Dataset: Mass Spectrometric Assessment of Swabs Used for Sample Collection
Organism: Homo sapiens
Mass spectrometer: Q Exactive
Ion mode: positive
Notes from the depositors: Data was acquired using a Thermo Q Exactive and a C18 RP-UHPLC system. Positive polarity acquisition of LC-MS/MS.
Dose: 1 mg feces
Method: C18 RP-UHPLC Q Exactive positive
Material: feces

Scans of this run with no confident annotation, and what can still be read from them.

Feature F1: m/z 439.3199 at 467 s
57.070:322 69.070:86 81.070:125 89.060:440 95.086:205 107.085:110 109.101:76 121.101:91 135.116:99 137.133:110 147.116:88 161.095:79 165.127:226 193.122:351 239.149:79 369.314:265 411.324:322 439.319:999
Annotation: Best ion formula, uncertain: C29H43O3+.
Peaks:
  57.070: C4H9+
  69.070: C5H9+
  81.070: C6H9+
  95.086: C7H11+
  107.085: C8H11+
  109.101: C8H13+
  121.101: C9H13+
  137.133: C10H17+
  147.116: C11H15+
  161.095: C11H13O+
  165.127: C11H17O+
  193.122: C12H17O2+
  369.314: C26H41O+ (loss of C3H2O2)
  411.324: C28H43O2+ (loss of CO)
  439.319: C29H43O3+ precursor

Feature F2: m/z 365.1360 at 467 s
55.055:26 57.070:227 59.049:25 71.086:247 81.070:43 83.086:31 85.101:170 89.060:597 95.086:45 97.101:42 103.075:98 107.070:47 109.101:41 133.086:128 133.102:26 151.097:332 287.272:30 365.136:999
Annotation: Best ion formula, uncertain: C20H22NaO5+. This scan alone may not settle the call.
Peaks:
  55.055: C4H7+
  57.070: C4H9+
  59.049: C3H7O+
  71.086: C5H11+
  81.070: C6H9+
  83.086: C6H11+
  85.101: C6H13+
  95.086: C7H11+
  97.101: C7H13+
  103.075: C5H11O2+
  107.070: C4H11O3+
  109.101: C8H13+
  133.102: C10H13+
  151.097: C6H15O4+
  365.136: C20H22NaO5+ precursor

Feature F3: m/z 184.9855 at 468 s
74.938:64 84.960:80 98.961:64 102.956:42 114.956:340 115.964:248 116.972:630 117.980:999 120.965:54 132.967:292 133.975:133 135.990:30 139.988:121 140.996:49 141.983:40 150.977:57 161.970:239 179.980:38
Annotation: Likely inorganic or metal-containing ion.

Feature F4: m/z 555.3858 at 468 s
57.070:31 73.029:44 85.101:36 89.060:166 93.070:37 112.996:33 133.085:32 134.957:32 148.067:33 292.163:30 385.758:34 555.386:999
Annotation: Low-mass fragments fit 93.070 C7H9+, 89.060 C4H9O2+, 85.101 C6H13+, 73.029 C3H5O2+, 57.070 C4H9+. Formula: undetermined. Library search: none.

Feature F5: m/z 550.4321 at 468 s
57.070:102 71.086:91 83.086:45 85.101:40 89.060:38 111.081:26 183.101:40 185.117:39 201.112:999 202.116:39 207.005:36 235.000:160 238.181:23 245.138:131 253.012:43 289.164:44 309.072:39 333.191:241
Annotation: Low-mass fragments fit 71.086 C5H11+, 57.070 C4H9+. Ranked ion formulas (unconfirmed): C29H60NO8+ 0.19. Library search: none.

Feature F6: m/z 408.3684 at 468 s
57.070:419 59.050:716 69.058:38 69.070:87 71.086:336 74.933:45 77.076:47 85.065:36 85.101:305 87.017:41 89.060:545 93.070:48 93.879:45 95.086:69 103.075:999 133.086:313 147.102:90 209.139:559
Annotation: Tentatively 1-[2-[2-[2-(2-methoxyethoxy)ethoxy]ethoxy]ethoxy]tridecane, CCCCCCCCCCCCCOCCOCCOCCOCCOC or a related isomer (C22H46O5, [M+NH4]+). Class: Organooxygen compounds.
Peaks:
  57.070: C4H9+
  59.050: C3H7O+
  69.070: C5H9+
  71.086: C5H11+
  85.101: C6H13+
  93.070: C7H9+
  95.086: C7H11+
  103.075: C5H11O2+
  147.102: C7H15O3+
  209.139: C9H21O5+
Structure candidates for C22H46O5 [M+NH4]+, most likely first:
  0.68 1-[2-[2-[2-(2-methoxyethoxy)ethoxy]ethoxy]ethoxy]tridecane, CCCCCCCCCCCCCOCCOCCOCCOCCOC
  0.05 2-[2-[2-(2-tetradecoxyethoxy)ethoxy]ethoxy]ethanol, CCCCCCCCCCCCCCOCCOCCOCCOCCO
  0.27 none of these

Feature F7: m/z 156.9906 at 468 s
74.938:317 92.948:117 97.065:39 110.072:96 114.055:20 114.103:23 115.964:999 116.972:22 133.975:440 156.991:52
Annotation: Likely inorganic or metal-containing ion.

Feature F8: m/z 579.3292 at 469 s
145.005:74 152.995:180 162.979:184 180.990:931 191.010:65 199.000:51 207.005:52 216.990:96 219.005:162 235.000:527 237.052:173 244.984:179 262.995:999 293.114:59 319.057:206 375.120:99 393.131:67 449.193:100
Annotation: Best ion formula, uncertain: C28H52O10P+.
Peaks:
  145.005: C5H6O3P+
  152.995: C3H6O5P+
  162.979: C4H4O5P+
  180.990: C4H6O6P+
  191.010: C6H8O5P+
  199.000: C4H8O7P+
  207.005: C6H8O6P+
  216.990: C7H6O6P+
  219.005: C7H8O6P+
  235.000: C7H8O7P+
  237.052: C8H14O6P+
  244.984: C8H6O7P+
  262.995: C8H8O8P+
  293.114: C12H22O6P+
  393.131: C16H26O9P+
  449.193: C20H34O9P+

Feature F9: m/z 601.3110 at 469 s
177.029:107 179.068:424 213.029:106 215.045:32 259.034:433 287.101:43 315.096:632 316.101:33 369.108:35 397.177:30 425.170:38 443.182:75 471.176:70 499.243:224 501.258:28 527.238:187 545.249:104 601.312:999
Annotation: Likely formula C28H51O10P ([M+Na]+, ion C28H51NaO10P+).
Peaks:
  177.029: C4H11NaO4P+
  179.068: C8H12NaO3+
  213.029: C7H11NaO4P+
  215.045: C7H13NaO4P+
  259.034: C8H13NaO6P+
  287.101: C11H21NaO5P+
  315.096: C12H21NaO6P+
  369.108: C15H23NaO7P+
  397.177: C18H31NaO6P+
  425.170: C19H31NaO7P+
  443.182: C19H33NaO8P+
  471.176: C20H33NaO9P+
  501.258: C23H43NaO8P+
  527.238: C24H41NaO9P+ (loss of C4H10O)
  545.249: C24H43NaO10P+ (loss of C4H8)
  601.312: C28H51NaO10P+ precursor

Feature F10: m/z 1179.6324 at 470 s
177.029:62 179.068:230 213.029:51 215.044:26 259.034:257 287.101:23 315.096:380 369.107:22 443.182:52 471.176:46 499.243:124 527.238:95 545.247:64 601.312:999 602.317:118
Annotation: Ion formula C56H102NaO20P2+; adduct and structure open. Another ion of the same compound would help confirm this. Much of the strong signal is not assigned to this ion.

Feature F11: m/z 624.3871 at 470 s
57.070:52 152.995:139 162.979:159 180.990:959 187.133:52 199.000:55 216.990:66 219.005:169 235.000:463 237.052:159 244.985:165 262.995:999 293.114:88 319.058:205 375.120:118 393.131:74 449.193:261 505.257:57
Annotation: Best ion formula, uncertain: C30H59NO10P+.
Peaks:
  57.070: C4H9+
  152.995: C3H6O5P+
  162.979: C4H4O5P+
  180.990: C4H6O6P+
  187.133: C10H19O3+
  199.000: C4H8O7P+
  216.990: C7H6O6P+
  219.005: C7H8O6P+
  235.000: C7H8O7P+
  237.052: C8H14O6P+
  244.985: C8H6O7P+
  262.995: C8H8O8P+
  293.114: C12H22O6P+
  319.058: C12H16O8P+

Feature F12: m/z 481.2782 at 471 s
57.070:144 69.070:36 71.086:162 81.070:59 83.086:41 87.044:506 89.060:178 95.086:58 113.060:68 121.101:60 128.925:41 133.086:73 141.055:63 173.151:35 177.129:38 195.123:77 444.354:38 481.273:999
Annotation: Low-mass fragments fit 121.101 C9H13+, 95.086 C7H11+, 89.060 C4H9O2+, 87.044 C4H7O2+, 83.086 C6H11+, 81.070 C6H9+, 71.086 C5H11+, 69.070 C5H9+, 57.070 C4H9+. Ranked ion formulas (unconfirmed): C26H41O8+ 0.47. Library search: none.

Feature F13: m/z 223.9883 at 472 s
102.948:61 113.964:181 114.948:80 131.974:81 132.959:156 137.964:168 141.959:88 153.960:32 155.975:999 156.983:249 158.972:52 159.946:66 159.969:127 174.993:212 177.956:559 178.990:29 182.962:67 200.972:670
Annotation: Likely inorganic or metal-containing ion.

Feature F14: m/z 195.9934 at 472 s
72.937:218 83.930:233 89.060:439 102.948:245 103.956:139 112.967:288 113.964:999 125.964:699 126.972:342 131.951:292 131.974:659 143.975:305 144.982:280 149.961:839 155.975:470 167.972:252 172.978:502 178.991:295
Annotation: Likely inorganic or metal-containing ion.

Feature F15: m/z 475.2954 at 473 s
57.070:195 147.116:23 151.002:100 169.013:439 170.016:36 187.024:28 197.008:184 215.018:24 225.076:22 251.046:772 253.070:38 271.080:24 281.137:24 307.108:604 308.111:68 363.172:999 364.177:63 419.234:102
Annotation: Tentatively bis(2,4-ditert-butylphenyl) hydrogen phosphate, CC(C)(C)c1ccc(OP(=O)(O)Oc2ccc(C(C)(C)C)cc2C(C)(C)C)c(C(C)(C)C)c1 (C28H43O4P, [M+H]+). Class: Organic phosphoric acids and derivatives.
Peaks:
  57.070: C4H9+
  251.046: C12H12O4P+
  307.108: C16H20O4P+
  363.172: C20H28O4P+
  419.234: C24H36O4P+ (loss of C4H8)
Structure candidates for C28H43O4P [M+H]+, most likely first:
  0.68 bis(2,4-ditert-butylphenyl) hydrogen phosphate, CC(C)(C)c1ccc(OP(=O)(O)Oc2ccc(C(C)(C)C)cc2C(C)(C)C)c(C(C)(C)C)c1
  0.32 none of these
